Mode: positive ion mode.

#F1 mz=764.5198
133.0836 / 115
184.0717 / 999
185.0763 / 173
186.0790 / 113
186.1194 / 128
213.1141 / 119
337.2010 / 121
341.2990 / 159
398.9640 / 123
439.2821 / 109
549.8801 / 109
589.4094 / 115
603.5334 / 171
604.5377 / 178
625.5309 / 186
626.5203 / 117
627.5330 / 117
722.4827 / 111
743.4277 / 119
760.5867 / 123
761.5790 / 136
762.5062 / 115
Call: Ion formula probably C43H75NO8P+. RT = 720 s

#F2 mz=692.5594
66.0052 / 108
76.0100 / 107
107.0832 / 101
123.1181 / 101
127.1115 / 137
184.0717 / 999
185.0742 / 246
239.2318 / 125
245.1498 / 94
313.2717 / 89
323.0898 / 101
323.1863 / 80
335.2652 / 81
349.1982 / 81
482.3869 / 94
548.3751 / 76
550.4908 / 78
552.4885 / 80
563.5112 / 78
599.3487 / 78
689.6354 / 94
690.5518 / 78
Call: Ion formula probably C38H79NO7P+. Likely class: Glycerophospholipids. RT = 571 s.
Peak assignments: 563.5112: C33H72O4P+; 550.4908: C31H69NO4P+; 313.2717: C19H37O3+; 127.1115: C8H15O+

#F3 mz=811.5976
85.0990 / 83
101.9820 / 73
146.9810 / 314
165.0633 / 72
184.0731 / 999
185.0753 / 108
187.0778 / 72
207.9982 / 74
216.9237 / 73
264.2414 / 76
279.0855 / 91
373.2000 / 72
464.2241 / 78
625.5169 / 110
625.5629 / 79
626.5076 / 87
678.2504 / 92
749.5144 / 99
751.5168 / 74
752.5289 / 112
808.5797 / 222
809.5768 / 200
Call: Ion C45H84N2O8P+, likely [M+NH4]+ of C45H80NO8P; structure open. RT = 708 s.
Peak assignments: 749.5144: C42H74N2O7P+; 207.9982: C5H7NO6P+; 101.9820: C2NO4+

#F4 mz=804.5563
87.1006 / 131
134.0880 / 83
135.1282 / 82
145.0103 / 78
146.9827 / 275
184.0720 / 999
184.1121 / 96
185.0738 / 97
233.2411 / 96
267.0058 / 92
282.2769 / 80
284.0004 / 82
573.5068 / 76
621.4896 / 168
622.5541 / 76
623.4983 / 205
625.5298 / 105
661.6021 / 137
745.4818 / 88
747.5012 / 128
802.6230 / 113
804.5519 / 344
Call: Probably PC 38:7, C46H78NO8P, as [M+H]+. RT = 615 s.
Peak assignments: 804.5519: C46H79NO8P+ precursor; 745.4818: C43H70O8P+; 621.4896: C41H65O4+; 282.2769: C18H36NO+; 184.1121: C13H14N+

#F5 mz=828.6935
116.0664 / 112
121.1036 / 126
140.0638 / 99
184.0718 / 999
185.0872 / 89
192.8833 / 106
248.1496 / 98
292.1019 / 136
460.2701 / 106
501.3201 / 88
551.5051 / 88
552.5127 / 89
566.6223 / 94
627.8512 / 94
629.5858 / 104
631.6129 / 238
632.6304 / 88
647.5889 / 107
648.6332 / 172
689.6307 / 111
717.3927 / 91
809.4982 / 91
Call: A weak lead: SM 42:3;O2, C47H91N2O6P, [M+NH4]+. RT = 444 s.
Peak assignments: 632.6304: C42H82NO2+; 566.6223: C38H80NO+

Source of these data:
Acquired on: maXis
Sample metadata: run type: blank
Dataset: 3D WinCF Tubes
